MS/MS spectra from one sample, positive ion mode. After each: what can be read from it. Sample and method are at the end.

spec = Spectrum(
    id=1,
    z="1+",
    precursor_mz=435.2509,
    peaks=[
    (155.0104, 100.0, "C3H8O5P+"),
    (299.2576, 85.6, "C18H35O3+ (loss of C3H5O4P)"),
    (136.9999, 81.8, "C3H6O4P+"),
    (435.2509, 76.8, "precursor"),
    (98.9842, 41.3, "H4O4P+"),
    (95.0856, 21.9, "C7H11+"),
    (81.0701, 18.5, "C6H9+"),
    (193.0261, 18.1, "C6H10O5P+"),
    (211.0367, 17.1, "C6H12O6P+"),
    (109.1012, 11.5, "C8H13+"),
    (83.0857, 9.3, "C6H11+"),
    (85.1013, 8.6, "C6H13+"),
    (97.1012, 7.4, "C7H13+"),
    (123.1169, 7.2, "C9H15+")
]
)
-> A weak lead: LPG 15:0, C21H43O9P, [M+H-2H2O]+. Eluted at 4.9 min.

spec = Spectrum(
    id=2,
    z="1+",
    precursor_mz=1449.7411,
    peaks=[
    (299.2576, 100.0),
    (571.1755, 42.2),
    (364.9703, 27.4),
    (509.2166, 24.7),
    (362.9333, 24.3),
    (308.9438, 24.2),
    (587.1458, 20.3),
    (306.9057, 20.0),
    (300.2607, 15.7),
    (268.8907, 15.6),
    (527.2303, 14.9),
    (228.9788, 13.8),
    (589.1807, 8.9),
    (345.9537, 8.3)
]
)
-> Tentative composition C74H113O28+. Eluted at 4.9 min.

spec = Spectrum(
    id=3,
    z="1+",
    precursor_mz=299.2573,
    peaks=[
    (299.2576, 100.0, "precursor"),
    (95.0855, 19.7, "C7H11+"),
    (81.0700, 14.4, "C6H9+"),
    (85.1013, 13.0, "C6H13+"),
    (109.1012, 11.1, "C8H13+ (loss of C10H22O3)"),
    (83.0857, 9.6, "C6H11+"),
    (97.1012, 6.5, "C7H13+"),
    (123.1168, 6.1, "C9H15+ (loss of C9H20O3)"),
    (243.2318, 5.3, "C15H31O2+ (loss of C3H4O)"),
    (111.1168, 4.4, "C8H15+ (loss of C10H20O3)"),
    (137.1325, 3.3, "C10H17+ (loss of C8H18O3)"),
    (89.0597, 1.8),
    (125.1326, 1.7, "C9H17+ (loss of C9H18O3)"),
    (151.1482, 1.5, "C11H19+ (loss of C7H16O3)")
]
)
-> A weak lead: MG 15:0, C18H36O4, [M+H-H2O]+. Eluted at 4.9 min.

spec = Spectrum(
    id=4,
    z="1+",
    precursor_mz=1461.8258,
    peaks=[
    (115.0867, 100.0, "C5H11N2O+"),
    (226.1190, 80.8, "C10H16N3O3+"),
    (136.0760, 42.2, "C8H10NO+"),
    (84.0446, 29.9, "C4H6NO+"),
    (102.0550, 27.9, "C4H8NO2+"),
    (235.1444, 22.4, "C13H19N2O2+"),
    (198.1239, 19.1, "C9H16N3O2+"),
    (124.1125, 17.4, "C8H14N+"),
    (247.1079, 13.7, "C13H15N2O3+"),
    (1461.8060, 11.3),
    (389.1833, 10.6),
    (86.0965, 9.9, "C5H12N+"),
    (264.1340, 9.6, "C13H18N3O3+"),
    (101.0708, 9.5, "C4H9N2O+")
]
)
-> [M+H]+ of C73H112N12O19; a weak lead is CCC(C)C1NC(=O)C(Cc2ccc(O)cc2)NC(=O)C(CCC(N)=O)NC(=O)C2CCCN2C(=O)C(C(C)C)NC(=O)C(CCC(=O)O)NC(=O)C(C(C)O)NC(=O)C(NC(=O)C(CCCN)NC(=O)C(CCC(=O)O)NC(=O)CCCCCCCCCCCC(C)C)Cc2ccc(cc2)OC1=O or something close to it. Eluted at 5.1 min.

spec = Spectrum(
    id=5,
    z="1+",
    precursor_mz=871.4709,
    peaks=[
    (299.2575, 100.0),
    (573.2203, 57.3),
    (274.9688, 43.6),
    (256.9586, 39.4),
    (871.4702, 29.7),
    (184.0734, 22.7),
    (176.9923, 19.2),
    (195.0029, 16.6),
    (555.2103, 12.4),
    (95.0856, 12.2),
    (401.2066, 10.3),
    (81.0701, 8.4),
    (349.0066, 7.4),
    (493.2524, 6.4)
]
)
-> Low-mass fragments fit 95.0856 C7H11+, 81.0701 C6H9+. No formula scored well. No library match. Eluted at 5.1 min.

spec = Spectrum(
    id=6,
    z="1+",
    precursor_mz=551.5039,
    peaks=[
    (551.5034, 100.0, "precursor"),
    (95.0856, 46.3, "C7H11+"),
    (81.0700, 34.4, "C6H9+"),
    (109.1012, 28.1, "C8H13+"),
    (83.0857, 21.2, "C6H11+"),
    (97.1012, 20.9, "C7H13+"),
    (123.1168, 14.2, "C9H15+"),
    (85.1013, 13.9, "C6H13+"),
    (111.1168, 10.1, "C8H15+"),
    (137.1325, 7.6, "C10H17+"),
    (447.3469, 4.8),
    (151.1483, 4.3, "C11H19+"),
    (125.1327, 2.8, "C9H17+"),
    (448.3496, 1.7)
]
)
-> Tentative composition C35H67O4+. Class: Glycerolipids. Eluted at 5.1 min.

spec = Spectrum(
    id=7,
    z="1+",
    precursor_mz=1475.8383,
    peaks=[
    (115.0866, 100.0, "C5H11N2O+"),
    (226.1189, 75.6, "C10H16N3O3+"),
    (136.0757, 43.7, "C8H10NO+"),
    (84.0445, 29.6, "C4H6NO+"),
    (86.0966, 27.4, "C5H12N+"),
    (102.0550, 23.1, "C4H8NO2+"),
    (124.1122, 20.2, "C8H14N+"),
    (198.1238, 18.5, "C9H16N3O2+"),
    (249.1599, 18.0, "C14H21N2O2+"),
    (247.1079, 13.6, "C13H15N2O3+"),
    (169.1338, 11.3, "C9H17N2O+"),
    (389.1830, 10.3),
    (243.1124, 10.0, "C14H15N2O2+"),
    (101.0710, 9.4, "C4H9N2O+")
]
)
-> [M+H]+ of C74H114N12O19; a weak lead is CCC(C)CCCCCCCCCCCCC(=O)NC(CCC(=O)O)C(=O)NC(CCCN)C(=O)NC1Cc2ccc(cc2)OC(=O)C(C(C)CC)NC(=O)C(Cc2ccc(O)cc2)NC(=O)C(CCC(N)=O)NC(=O)C2CCCN2C(=O)C(C)(C)NC(=O)C(CCC(=O)O)NC(=O)C(C(C)O)NC1=O or something close to it. Eluted at 5.1 min.

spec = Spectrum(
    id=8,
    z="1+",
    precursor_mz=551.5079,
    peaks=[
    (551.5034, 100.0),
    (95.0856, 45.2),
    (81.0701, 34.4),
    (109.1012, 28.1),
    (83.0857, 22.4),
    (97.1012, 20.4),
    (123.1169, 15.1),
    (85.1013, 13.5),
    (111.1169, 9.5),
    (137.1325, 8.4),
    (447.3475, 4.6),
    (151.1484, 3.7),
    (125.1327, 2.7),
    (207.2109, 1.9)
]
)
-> Low-mass fragments fit 151.1484 C11H19+, 137.1325 C10H17+, 125.1327 C9H17+, 123.1169 C9H15+, 111.1169 C8H15+, 109.1012 C8H13+, 97.1012 C7H13+, 95.0856 C7H11+, 85.1013 C6H13+, 83.0857 C6H11+, 81.0701 C6H9+. No formula scored well. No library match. Eluted at 5.1 min.

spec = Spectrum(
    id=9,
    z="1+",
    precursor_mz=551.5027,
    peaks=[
    (551.5034, 100.0, "precursor"),
    (95.0855, 46.1, "C7H11+"),
    (81.0700, 32.2, "C6H9+"),
    (109.1012, 27.2, "C8H13+"),
    (83.0857, 20.5, "C6H11+"),
    (97.1012, 18.6, "C7H13+"),
    (123.1168, 16.4, "C9H15+"),
    (85.1013, 12.9, "C6H13+"),
    (111.1168, 9.9, "C8H15+"),
    (137.1326, 7.7, "C10H17+"),
    (447.3463, 5.2),
    (151.1481, 3.5, "C11H19+"),
    (125.1324, 2.6, "C9H17+"),
    (165.1641, 1.6)
]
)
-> Tentative composition C35H67O4+. Class: Glycerolipids. Eluted at 5.1 min.

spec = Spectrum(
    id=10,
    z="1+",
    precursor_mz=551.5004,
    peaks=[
    (551.5032, 100.0, "precursor"),
    (95.0856, 45.3, "C7H11+"),
    (81.0700, 33.3, "C6H9+"),
    (109.1012, 26.8, "C8H13+"),
    (83.0857, 22.4, "C6H11+"),
    (97.1012, 21.4, "C7H13+"),
    (123.1168, 15.1, "C9H15+"),
    (85.1013, 13.9, "C6H13+"),
    (111.1168, 9.6, "C8H15+"),
    (137.1324, 7.2, "C10H17+"),
    (151.1483, 4.5, "C11H19+"),
    (447.3463, 4.2),
    (125.1324, 3.6, "C9H17+"),
    (207.2108, 1.6)
]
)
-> Tentative composition C35H67O4+. Eluted at 5.2 min.

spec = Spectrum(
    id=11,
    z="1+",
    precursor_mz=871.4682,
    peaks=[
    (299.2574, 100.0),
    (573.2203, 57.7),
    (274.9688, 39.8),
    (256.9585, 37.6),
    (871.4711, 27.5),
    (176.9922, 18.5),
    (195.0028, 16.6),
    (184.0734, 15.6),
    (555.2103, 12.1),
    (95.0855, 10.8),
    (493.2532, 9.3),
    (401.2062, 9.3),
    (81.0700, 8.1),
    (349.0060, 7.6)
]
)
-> Low-mass fragments fit 95.0855 C7H11+, 81.0700 C6H9+. No formula scored well. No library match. Eluted at 5.2 min.

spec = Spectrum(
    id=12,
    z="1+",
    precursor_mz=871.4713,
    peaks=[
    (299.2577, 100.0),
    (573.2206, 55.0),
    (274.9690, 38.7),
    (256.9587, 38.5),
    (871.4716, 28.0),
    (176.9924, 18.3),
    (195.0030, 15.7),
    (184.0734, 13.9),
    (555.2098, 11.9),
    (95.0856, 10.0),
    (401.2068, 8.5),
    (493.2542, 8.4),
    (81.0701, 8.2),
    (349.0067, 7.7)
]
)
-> Low-mass fragments fit 95.0856 C7H11+, 81.0701 C6H9+. No formula scored well. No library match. Eluted at 5.2 min.

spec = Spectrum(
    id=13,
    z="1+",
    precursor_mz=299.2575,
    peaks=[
    (299.2576, 100.0, "precursor"),
    (95.0856, 19.7, "C7H11+"),
    (258.2790, 18.8),
    (85.1013, 14.2, "C6H13+"),
    (81.0700, 13.7, "C6H9+"),
    (109.1013, 10.3, "C8H13+ (loss of C10H22O3)"),
    (83.0857, 9.2, "C6H11+"),
    (97.1012, 7.3, "C7H13+"),
    (123.1169, 6.4, "C9H15+ (loss of C9H20O3)"),
    (243.2319, 5.2, "C15H31O2+ (loss of C3H4O)"),
    (111.1169, 4.3, "C8H15+ (loss of C10H20O3)"),
    (137.1326, 3.7, "C10H17+ (loss of C8H18O3)"),
    (151.1482, 1.6, "C11H19+ (loss of C7H16O3)"),
    (89.0599, 1.6)
]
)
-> A weak lead: MG 15:0, C18H36O4, [M+H-H2O]+. Eluted at 5.2 min.

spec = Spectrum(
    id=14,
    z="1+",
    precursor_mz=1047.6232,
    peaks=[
    (98.9843, 100.0, "H4O4P+"),
    (127.0391, 95.4, "C6H7O3+"),
    (173.0212, 85.9, "C3H10O6P+"),
    (183.0054, 58.8, "C4H8O6P+"),
    (299.0523, 55.0, "C9H16O9P+"),
    (109.0286, 44.0, "C6H5O2+"),
    (155.0107, 40.3, "C3H8O5P+"),
    (317.0623, 27.5, "C9H18O10P+"),
    (443.0944, 23.9, "C15H24O13P+"),
    (145.0501, 21.0, "C6H9O4+"),
    (281.0418, 19.0, "C9H14O8P+"),
    (225.0161, 18.1, "C6H10O7P+"),
    (263.0306, 16.4, "C9H12O7P+"),
    (207.0054, 7.2, "C6H8O6P+")
]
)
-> Ion C50H96O20P+, likely [M+H]+ of C50H95O20P; structure open. Eluted at 5.2 min.
Chance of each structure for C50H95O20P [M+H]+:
- CCCCCCCCCCCCCCCC(=O)OCC(COC1OC(COC2OC(COP(=O)(O)OCC(O)CO)C(O)C(O)C2O)C(O)C(O)C1O)OC(=O)CCCCCCCCCCCCCCC (0.24)
- something else (0.76)

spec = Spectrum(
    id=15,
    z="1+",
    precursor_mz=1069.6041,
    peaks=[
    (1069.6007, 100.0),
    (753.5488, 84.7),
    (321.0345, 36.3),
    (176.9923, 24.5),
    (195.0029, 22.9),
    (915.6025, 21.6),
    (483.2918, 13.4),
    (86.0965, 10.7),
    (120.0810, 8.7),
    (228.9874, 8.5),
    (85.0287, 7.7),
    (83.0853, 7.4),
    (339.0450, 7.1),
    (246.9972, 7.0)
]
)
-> Low-mass fragments fit 120.0810 C8H10N+, 86.0965 C5H12N+, 85.0287 C4H5O2+, 83.0853 C6H11+. No formula scored well. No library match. Eluted at 5.2 min.

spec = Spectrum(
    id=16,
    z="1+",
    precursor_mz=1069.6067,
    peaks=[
    (1069.6042, 100.0, "precursor"),
    (753.5498, 68.2),
    (321.0348, 41.5),
    (195.0034, 31.3, "C3H9NaO6P+"),
    (483.2927, 21.3, "C24H44NaO8+"),
    (915.5948, 16.1),
    (176.9921, 10.6, "C3H7NaO5P+"),
    (645.3445, 7.9, "C30H54NaO13+"),
    (91.9316, 7.5),
    (85.0286, 6.9, "C4H5O2+"),
    (246.9975, 6.4, "C6H9NaO7P+"),
    (511.3237, 6.3, "C26H48NaO8+"),
    (926.6371, 5.8),
    (339.0427, 5.5)
]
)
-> Tentative composition C50H95NaO20P+. Eluted at 5.3 min.

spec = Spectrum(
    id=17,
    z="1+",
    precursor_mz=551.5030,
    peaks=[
    (551.5034, 100.0, "precursor"),
    (95.0855, 44.8, "C7H11+"),
    (81.0700, 33.7, "C6H9+"),
    (109.1012, 26.8, "C8H13+"),
    (83.0857, 21.8, "C6H11+"),
    (97.1012, 20.7, "C7H13+"),
    (123.1168, 15.2, "C9H15+"),
    (85.1013, 14.1, "C6H13+"),
    (111.1168, 9.9, "C8H15+"),
    (137.1325, 8.1, "C10H17+"),
    (447.3467, 4.6),
    (151.1482, 3.8, "C11H19+"),
    (125.1324, 3.1, "C9H17+"),
    (207.2108, 1.7)
]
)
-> Tentative composition C35H67O4+. Class: Glycerolipids. Eluted at 5.3 min.

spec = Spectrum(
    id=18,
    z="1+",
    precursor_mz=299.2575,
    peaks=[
    (299.2575, 100.0, "precursor"),
    (258.2789, 33.8),
    (95.0855, 21.1, "C7H11+"),
    (85.1013, 17.4, "C6H13+"),
    (81.0700, 15.7, "C6H9+"),
    (109.1012, 11.6, "C8H13+ (loss of C10H22O3)"),
    (83.0857, 10.5, "C6H11+"),
    (97.1012, 7.1, "C7H13+"),
    (123.1168, 6.3, "C9H15+ (loss of C9H20O3)"),
    (111.1168, 5.1, "C8H15+ (loss of C10H20O3)"),
    (243.2318, 4.7, "C15H31O2+ (loss of C3H4O)"),
    (137.1325, 3.7, "C10H17+ (loss of C8H18O3)"),
    (125.1324, 2.2, "C9H17+ (loss of C9H18O3)"),
    (151.1481, 1.7, "C11H19+ (loss of C7H16O3)")
]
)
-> The ion is C18H35O3+. Eluted at 5.3 min.

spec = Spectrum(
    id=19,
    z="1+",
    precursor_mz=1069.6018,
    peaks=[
    (1069.6051, 100.0, "precursor"),
    (753.5492, 83.6),
    (321.0344, 34.2),
    (195.0025, 33.8, "C3H9NaO6P+"),
    (176.9921, 31.2, "C3H7NaO5P+"),
    (483.2897, 25.6, "C33H39O3+"),
    (915.5969, 18.0),
    (246.9978, 8.4, "C6H9NaO7P+"),
    (86.0966, 6.8),
    (339.0456, 6.6, "C9H17NaO10P+"),
    (228.9875, 6.4, "C6H7NaO6P+"),
    (85.0287, 6.2, "C4H5O2+"),
    (265.0084, 5.8, "C6H11NaO8P+"),
    (127.0392, 5.3, "C6H7O3+")
]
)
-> Tentative composition C50H95NaO20P+. Eluted at 5.3 min.

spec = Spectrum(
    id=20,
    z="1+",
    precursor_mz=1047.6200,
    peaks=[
    (98.9842, 100.0, "H4O4P+"),
    (127.0390, 81.6, "C6H7O3+"),
    (173.0212, 53.0, "C3H10O6P+"),
    (109.0285, 41.2, "C6H5O2+"),
    (183.0054, 40.7, "C4H8O6P+"),
    (299.0522, 35.0, "C9H16O9P+"),
    (155.0103, 30.5, "C3H8O5P+"),
    (263.0310, 19.1, "C9H12O7P+"),
    (225.0158, 18.8, "C6H10O7P+"),
    (281.0423, 18.8, "C9H14O8P+"),
    (443.0950, 17.7, "C15H24O13P+"),
    (145.0497, 16.7, "C6H9O4+"),
    (207.0056, 12.4, "C6H8O6P+"),
    (317.0633, 8.4, "C9H18O10P+")
]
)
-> Tentative composition C50H96O20P+. Eluted at 5.3 min.

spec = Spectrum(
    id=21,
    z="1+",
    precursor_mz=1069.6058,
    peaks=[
    (1069.6025, 100.0, "precursor"),
    (753.5507, 82.4),
    (321.0333, 35.0),
    (195.0034, 32.4, "C3H9NaO6P+"),
    (176.9917, 31.4, "C3H7NaO5P+"),
    (483.2949, 25.1, "C26H43O8+"),
    (511.3239, 20.6, "C26H48NaO8+"),
    (915.5938, 18.9),
    (246.9970, 9.1, "C6H9NaO7P+"),
    (339.0436, 8.0),
    (120.9656, 5.9),
    (149.0203, 4.7, "C6H6NaO3+"),
    (85.0286, 4.7, "C4H5O2+"),
    (622.6957, 4.4)
]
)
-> Tentative composition C50H95NaO20P+. Eluted at 5.4 min.

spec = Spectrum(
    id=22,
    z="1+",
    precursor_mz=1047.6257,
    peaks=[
    (98.9842, 100.0, "H4O4P+"),
    (127.0390, 76.6, "C6H7O3+"),
    (173.0210, 65.0, "C3H10O6P+"),
    (183.0054, 43.4, "C4H8O6P+"),
    (299.0522, 40.8, "C9H16O9P+"),
    (109.0285, 35.2, "C6H5O2+"),
    (155.0107, 29.0, "C3H8O5P+"),
    (443.0941, 20.2, "C15H24O13P+"),
    (145.0495, 18.1, "C6H9O4+"),
    (263.0312, 17.8, "C9H12O7P+"),
    (225.0155, 17.2, "C6H10O7P+"),
    (281.0405, 17.0),
    (317.0632, 16.5, "C9H18O10P+"),
    (207.0051, 10.1, "C6H8O6P+")
]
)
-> Ion C50H96O20P+, likely [M+H]+ of C50H95O20P; structure open. Eluted at 5.4 min.
Chance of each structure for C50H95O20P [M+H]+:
- CCCCCCCCCCCCCCCC(=O)OCC(COC1OC(COC2OC(COP(=O)(O)OCC(O)CO)C(O)C(O)C2O)C(O)C(O)C1O)OC(=O)CCCCCCCCCCCCCCC (0.24)
- something else (0.76)

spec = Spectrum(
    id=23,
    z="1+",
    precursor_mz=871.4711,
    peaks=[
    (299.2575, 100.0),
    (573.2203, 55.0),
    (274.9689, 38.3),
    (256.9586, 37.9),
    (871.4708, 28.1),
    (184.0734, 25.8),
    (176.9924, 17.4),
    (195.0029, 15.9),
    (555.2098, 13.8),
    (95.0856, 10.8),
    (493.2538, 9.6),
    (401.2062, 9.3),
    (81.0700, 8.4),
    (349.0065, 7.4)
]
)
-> Low-mass fragments fit 95.0856 C7H11+, 81.0700 C6H9+. No formula scored well. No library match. Eluted at 5.4 min.

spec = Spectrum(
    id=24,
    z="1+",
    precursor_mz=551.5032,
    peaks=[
    (551.5035, 100.0, "precursor"),
    (95.0856, 48.8, "C7H11+"),
    (81.0700, 39.0, "C6H9+"),
    (109.1012, 30.3, "C8H13+"),
    (97.1012, 24.4, "C7H13+"),
    (83.0857, 24.3, "C6H11+"),
    (85.1013, 16.7, "C6H13+"),
    (123.1168, 16.1, "C9H15+"),
    (111.1169, 11.6, "C8H15+"),
    (137.1325, 8.8, "C10H17+"),
    (447.3469, 4.4),
    (151.1482, 4.1, "C11H19+"),
    (125.1325, 3.6, "C9H17+"),
    (165.1639, 1.6)
]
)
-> Tentative composition C35H67O4+. Eluted at 5.4 min.

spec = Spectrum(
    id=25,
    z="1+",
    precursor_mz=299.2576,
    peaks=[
    (299.2576, 100.0, "precursor"),
    (95.0856, 22.0, "C7H11+"),
    (258.2790, 20.3),
    (81.0700, 17.3, "C6H9+"),
    (85.1013, 16.5, "C6H13+"),
    (109.1012, 12.4, "C8H13+ (loss of C10H22O3)"),
    (83.0857, 12.2, "C6H11+"),
    (97.1012, 7.7, "C7H13+"),
    (123.1168, 6.8, "C9H15+ (loss of C9H20O3)"),
    (243.2320, 5.9, "C15H31O2+ (loss of C3H4O)"),
    (111.1169, 5.4, "C8H15+ (loss of C10H20O3)"),
    (137.1325, 4.1, "C10H17+ (loss of C8H18O3)"),
    (151.1481, 2.0, "C11H19+ (loss of C7H16O3)"),
    (89.0597, 1.9)
]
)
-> A weak lead: MG 15:0, C18H36O4, [M+H-H2O]+. Eluted at 5.4 min.

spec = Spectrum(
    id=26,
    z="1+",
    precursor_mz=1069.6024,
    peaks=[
    (1069.6040, 100.0, "precursor"),
    (753.5482, 64.8, "C41H78NaO10+"),
    (195.0028, 30.1, "C3H9NaO6P+"),
    (176.9926, 28.3, "C3H7NaO5P+"),
    (321.0347, 27.6),
    (915.6005, 16.9, "C47H88NaO15+ (loss of C3H7O5P)"),
    (483.2935, 12.5, "C24H44NaO8+"),
    (246.9979, 10.8, "C6H9NaO7P+"),
    (85.0286, 10.7, "C4H5O2+"),
    (645.3449, 10.1, "C30H54NaO13+"),
    (511.3228, 5.8),
    (501.0983, 5.6),
    (339.0460, 5.6, "C9H17NaO10P+"),
    (95.0855, 5.0, "C7H11+")
]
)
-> Tentative composition C50H95NaO20P+. Eluted at 5.4 min.

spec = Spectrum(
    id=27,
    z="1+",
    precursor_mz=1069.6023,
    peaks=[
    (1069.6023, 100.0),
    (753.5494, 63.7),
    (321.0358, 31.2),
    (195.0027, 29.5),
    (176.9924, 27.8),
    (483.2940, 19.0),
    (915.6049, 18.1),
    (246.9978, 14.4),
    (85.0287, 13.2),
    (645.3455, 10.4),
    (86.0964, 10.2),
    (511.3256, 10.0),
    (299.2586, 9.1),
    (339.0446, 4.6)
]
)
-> Low-mass fragments fit 86.0964 C5H12N+, 85.0287 C4H5O2+. Commonly read as 86.0964 (leucine or isoleucine immonium), though other structures fit. No formula scored well. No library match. Eluted at 5.5 min.

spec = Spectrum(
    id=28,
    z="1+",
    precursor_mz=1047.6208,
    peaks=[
    (98.9842, 100.0, "H4O4P+"),
    (127.0390, 83.4, "C6H7O3+"),
    (173.0211, 62.0, "C3H10O6P+"),
    (183.0056, 39.4, "C4H8O6P+"),
    (299.0518, 38.3, "C9H16O9P+"),
    (109.0284, 38.0, "C6H5O2+"),
    (155.0108, 27.8, "C3H8O5P+"),
    (443.0953, 24.2, "C15H24O13P+"),
    (281.0409, 20.9),
    (263.0309, 18.7, "C9H12O7P+"),
    (225.0163, 17.9, "C6H10O7P+"),
    (145.0498, 16.2, "C6H9O4+"),
    (207.0060, 11.1, "C6H8O6P+"),
    (317.0625, 10.4, "C9H18O10P+")
]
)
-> Tentative composition C50H96O20P+. Eluted at 5.5 min.

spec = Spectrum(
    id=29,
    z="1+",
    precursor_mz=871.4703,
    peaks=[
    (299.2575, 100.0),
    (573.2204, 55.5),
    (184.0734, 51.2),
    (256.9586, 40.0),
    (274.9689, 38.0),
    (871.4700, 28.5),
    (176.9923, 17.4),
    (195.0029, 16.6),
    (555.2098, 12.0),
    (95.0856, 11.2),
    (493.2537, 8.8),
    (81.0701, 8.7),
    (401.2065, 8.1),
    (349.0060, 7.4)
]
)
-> Low-mass fragments fit 95.0856 C7H11+, 81.0701 C6H9+. No formula scored well. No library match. Eluted at 5.5 min.

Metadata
Organism or sample type: Bacillus subtilis
Mass spectrometer: Q-Exactive
Study design: LC-MS/MS data from Bacillus subtilis cultures used as test data for an MZmine and GNPS tutorial. The design compares a wild type with a surfactin (srf) knockout and a post-interaction sample.
Data set: SystemWide MS course MZmine-GNPS tutorial Test Data
Accession: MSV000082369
